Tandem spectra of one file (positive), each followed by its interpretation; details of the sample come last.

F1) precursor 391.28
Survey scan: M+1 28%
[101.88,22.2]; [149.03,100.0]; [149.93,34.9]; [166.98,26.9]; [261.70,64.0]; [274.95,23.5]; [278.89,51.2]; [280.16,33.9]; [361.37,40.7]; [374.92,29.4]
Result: Best ion formula, uncertain: C24H39O4+. This spectrum alone may not be enough to confirm it. Eluted at 5.6 min. Energy setting: 35.

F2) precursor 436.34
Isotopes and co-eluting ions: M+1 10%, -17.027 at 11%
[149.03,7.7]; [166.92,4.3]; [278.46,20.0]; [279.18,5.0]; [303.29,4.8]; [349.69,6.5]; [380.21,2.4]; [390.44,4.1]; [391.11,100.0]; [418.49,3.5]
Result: Best ion formula, uncertain: C26H46NO4+. This spectrum alone may not be enough to confirm it. Eluted at 5.8 min. Energy setting: 35.

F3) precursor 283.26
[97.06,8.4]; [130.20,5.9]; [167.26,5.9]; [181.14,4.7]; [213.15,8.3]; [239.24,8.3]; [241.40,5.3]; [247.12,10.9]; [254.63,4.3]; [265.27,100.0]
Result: Best ion formula, uncertain: C18H35O2+. This spectrum alone may not be enough to confirm it. Eluted at 6.1 min. Energy setting: 35.

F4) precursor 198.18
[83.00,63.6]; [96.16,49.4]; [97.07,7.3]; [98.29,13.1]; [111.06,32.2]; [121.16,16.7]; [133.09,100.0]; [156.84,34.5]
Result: Best ion formula, uncertain: C12H24NO+. This spectrum alone may not be enough to confirm it. Eluted at 6.1 min. Energy setting: 35.

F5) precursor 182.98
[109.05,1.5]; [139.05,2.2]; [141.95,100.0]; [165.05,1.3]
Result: Likely inorganic or metal-containing ion. A better scan would help confirm this. Eluted at 6.2 min. Energy setting: 35.

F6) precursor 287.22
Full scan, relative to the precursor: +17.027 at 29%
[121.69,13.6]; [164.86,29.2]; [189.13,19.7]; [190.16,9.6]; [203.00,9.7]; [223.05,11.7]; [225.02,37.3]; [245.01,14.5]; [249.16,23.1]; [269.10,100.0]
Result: Best ion formula, uncertain: C16H31O4+. This spectrum alone may not be enough to confirm it. Eluted at 7.1 min. Energy setting: 35.

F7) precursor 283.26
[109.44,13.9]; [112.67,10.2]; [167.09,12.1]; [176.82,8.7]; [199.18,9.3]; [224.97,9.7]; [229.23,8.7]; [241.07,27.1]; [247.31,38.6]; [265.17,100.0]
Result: Best ion formula, uncertain: C18H35O2+. This spectrum alone may not be enough to confirm it. Eluted at 7.1 min. Energy setting: 35.

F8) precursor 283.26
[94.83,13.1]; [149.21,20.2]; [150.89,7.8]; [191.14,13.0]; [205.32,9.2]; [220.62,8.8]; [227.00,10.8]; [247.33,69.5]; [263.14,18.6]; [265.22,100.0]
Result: Best ion formula, uncertain: C18H35O2+. This spectrum alone may not be enough to confirm it. Eluted at 7.6 min. Energy setting: 35.

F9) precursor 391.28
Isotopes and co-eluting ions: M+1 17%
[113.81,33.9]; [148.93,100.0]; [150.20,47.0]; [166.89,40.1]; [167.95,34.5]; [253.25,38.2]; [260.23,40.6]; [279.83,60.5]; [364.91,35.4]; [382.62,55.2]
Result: Best ion formula, uncertain: C24H39O4+. This spectrum alone may not be enough to confirm it. Eluted at 8.0 min. Energy setting: 35.

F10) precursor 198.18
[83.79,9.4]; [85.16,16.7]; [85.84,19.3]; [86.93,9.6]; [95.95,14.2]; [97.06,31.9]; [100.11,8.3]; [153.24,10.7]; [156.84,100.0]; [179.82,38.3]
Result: Best ion formula, uncertain: C12H24NO+. This spectrum alone may not be enough to confirm it. The spectrum may be mixed. Eluted at 8.3 min. Energy setting: 35.

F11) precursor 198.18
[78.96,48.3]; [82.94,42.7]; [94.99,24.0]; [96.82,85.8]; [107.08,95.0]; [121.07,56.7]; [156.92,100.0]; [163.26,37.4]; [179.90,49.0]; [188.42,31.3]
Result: Best ion formula, uncertain: C12H24NO+. This spectrum alone may not be enough to confirm it. The spectrum may be mixed. Eluted at 9.1 min. Energy setting: 35.

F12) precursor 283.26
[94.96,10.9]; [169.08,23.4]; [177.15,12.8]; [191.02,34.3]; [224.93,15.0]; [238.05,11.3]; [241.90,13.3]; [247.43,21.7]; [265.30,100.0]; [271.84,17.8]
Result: Best ion formula, uncertain: C18H35O2+. This spectrum alone may not be enough to confirm it. Eluted at 9.1 min. Energy setting: 35.

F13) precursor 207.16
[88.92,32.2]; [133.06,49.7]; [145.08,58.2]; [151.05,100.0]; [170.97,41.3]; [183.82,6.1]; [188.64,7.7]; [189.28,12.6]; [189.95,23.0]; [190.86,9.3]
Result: Best ion formula, uncertain: C10H23O4+. This spectrum alone may not be enough to confirm it. Eluted at 9.5 min. Energy setting: 35.

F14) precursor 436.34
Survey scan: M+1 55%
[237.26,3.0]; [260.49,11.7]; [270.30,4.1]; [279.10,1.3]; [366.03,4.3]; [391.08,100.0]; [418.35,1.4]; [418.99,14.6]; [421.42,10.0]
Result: Best ion formula, uncertain: C26H46NO4+. This spectrum alone may not be enough to confirm it. Eluted at 9.6 min. Energy setting: 35.

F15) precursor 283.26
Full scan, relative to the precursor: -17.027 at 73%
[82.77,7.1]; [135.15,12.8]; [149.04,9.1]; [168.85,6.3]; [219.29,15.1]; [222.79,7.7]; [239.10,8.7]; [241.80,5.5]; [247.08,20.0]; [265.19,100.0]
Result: Best ion formula, uncertain: C18H35O2+. This spectrum alone may not be enough to confirm it. Eluted at 9.8 min. Energy setting: 35.

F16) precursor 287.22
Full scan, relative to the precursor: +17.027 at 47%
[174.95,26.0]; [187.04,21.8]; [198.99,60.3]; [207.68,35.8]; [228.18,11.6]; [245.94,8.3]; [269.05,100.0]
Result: Best ion formula, uncertain: C16H31O4+. This spectrum alone may not be enough to confirm it. Eluted at 10.0 min. Energy setting: 35.

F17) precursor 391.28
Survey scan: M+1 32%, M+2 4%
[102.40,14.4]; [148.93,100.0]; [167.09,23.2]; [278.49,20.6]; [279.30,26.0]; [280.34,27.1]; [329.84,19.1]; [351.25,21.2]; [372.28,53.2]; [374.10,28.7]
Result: Best ion formula, uncertain: C24H39O4+. This spectrum alone may not be enough to confirm it. Eluted at 10.1 min. Energy setting: 35.

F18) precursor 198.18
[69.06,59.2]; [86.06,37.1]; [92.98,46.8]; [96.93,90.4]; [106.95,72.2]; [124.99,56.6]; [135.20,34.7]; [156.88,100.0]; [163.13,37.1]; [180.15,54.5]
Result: Best ion formula, uncertain: C12H24NO+. This spectrum alone may not be enough to confirm it. Eluted at 10.8 min. Energy setting: 35.

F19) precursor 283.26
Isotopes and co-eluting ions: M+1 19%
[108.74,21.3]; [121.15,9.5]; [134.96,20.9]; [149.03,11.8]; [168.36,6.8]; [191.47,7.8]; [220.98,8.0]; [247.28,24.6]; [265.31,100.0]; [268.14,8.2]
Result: Best ion formula, uncertain: C18H35O2+. This spectrum alone may not be enough to confirm it. Eluted at 11.0 min. Energy setting: 35.

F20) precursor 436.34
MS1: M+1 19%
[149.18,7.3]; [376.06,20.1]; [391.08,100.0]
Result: Best ion formula, uncertain: C26H46NO4+. This spectrum alone may not be enough to confirm it. Eluted at 11.2 min. Energy setting: 35.

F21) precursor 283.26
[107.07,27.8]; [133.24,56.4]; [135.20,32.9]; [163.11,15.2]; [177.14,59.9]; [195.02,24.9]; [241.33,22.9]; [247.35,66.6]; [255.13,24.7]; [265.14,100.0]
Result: Best ion formula, uncertain: C18H35O2+. This spectrum alone may not be enough to confirm it. The spectrum may be mixed. Eluted at 11.4 min. Energy setting: 35.

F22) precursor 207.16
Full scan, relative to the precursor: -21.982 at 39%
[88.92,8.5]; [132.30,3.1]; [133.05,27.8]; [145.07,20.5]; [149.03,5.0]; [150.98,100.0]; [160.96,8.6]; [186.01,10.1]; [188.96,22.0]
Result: Best ion formula, uncertain: C10H23O4+. This spectrum alone may not be enough to confirm it. Eluted at 11.7 min. Energy setting: 35.

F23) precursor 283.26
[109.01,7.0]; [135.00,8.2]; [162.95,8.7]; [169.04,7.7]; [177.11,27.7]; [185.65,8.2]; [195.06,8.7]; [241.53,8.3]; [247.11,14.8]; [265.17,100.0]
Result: Best ion formula, uncertain: C18H35O2+. This spectrum alone may not be enough to confirm it. Eluted at 12.3 min. Energy setting: 35.

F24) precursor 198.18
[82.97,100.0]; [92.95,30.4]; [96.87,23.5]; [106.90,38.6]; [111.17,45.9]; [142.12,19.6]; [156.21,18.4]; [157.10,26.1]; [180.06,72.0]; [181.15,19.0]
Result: Best ion formula, uncertain: C12H24NO+. This spectrum alone may not be enough to confirm it. The spectrum may be mixed. Eluted at 12.4 min. Energy setting: 35.

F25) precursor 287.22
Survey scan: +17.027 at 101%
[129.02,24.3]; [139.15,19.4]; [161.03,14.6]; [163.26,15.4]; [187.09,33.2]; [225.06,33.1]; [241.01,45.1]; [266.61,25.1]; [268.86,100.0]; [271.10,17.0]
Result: Best ion formula, uncertain: C16H31O4+. A better scan would help confirm this. Eluted at 12.4 min. Energy setting: 35.

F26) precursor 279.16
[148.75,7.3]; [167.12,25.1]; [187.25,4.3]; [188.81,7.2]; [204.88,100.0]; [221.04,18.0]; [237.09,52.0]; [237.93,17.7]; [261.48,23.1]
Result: Best ion formula, uncertain: C16H23O4+. This spectrum alone may not be enough to confirm it. Eluted at 12.9 min. Energy setting: 35.

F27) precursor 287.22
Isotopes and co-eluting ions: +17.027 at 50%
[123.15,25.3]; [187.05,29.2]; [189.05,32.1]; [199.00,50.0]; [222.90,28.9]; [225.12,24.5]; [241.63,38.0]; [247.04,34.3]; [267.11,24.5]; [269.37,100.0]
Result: Best ion formula, uncertain: C16H31O4+. This spectrum alone may not be enough to confirm it. Eluted at 13.1 min. Energy setting: 35.

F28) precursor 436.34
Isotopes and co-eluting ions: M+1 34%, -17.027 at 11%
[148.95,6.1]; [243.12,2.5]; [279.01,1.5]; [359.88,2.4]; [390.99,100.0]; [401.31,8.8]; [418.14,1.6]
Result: Best ion formula, uncertain: C26H46NO4+. This spectrum alone may not be enough to confirm it. Eluted at 13.6 min. Energy setting: 35.

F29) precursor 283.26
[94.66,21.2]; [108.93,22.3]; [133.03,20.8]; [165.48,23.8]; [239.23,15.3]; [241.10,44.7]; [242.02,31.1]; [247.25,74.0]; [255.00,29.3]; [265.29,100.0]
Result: Best ion formula, uncertain: C18H35O2+. This spectrum alone may not be enough to confirm it. Eluted at 13.7 min. Energy setting: 35.

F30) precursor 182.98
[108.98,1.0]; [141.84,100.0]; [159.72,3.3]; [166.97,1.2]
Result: Likely inorganic or metal-containing ion. A better scan would help confirm this. Eluted at 14.1 min. Energy setting: 35.

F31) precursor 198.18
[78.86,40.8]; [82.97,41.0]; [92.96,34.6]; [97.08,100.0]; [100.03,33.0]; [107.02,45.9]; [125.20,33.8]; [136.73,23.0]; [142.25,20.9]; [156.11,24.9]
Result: Best ion formula, uncertain: C12H24NO+. This spectrum alone may not be enough to confirm it. Eluted at 14.4 min. Energy setting: 35.

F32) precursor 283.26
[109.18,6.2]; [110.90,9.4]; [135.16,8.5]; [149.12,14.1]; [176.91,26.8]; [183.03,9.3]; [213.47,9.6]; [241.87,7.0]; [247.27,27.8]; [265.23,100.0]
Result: Best ion formula, uncertain: C18H35O2+. This spectrum alone may not be enough to confirm it. Eluted at 14.8 min. Energy setting: 35.

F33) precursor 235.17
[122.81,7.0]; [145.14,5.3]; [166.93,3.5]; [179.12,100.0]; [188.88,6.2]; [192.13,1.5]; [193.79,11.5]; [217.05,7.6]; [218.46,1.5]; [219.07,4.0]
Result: Best ion formula, uncertain: C15H23O2+. This spectrum alone may not be enough to confirm it. Eluted at 15.0 min. Energy setting: 35.

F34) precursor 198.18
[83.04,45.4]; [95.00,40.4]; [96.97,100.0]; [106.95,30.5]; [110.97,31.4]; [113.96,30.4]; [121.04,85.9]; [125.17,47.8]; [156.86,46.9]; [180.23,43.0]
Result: Best ion formula, uncertain: C12H24NO+. This spectrum alone may not be enough to confirm it. Eluted at 15.3 min. Energy setting: 35.

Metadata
Mass spectrometer: LTQ-FT (Thermo Fisher Scientific)
Sample metadata: a blank or control run
Title: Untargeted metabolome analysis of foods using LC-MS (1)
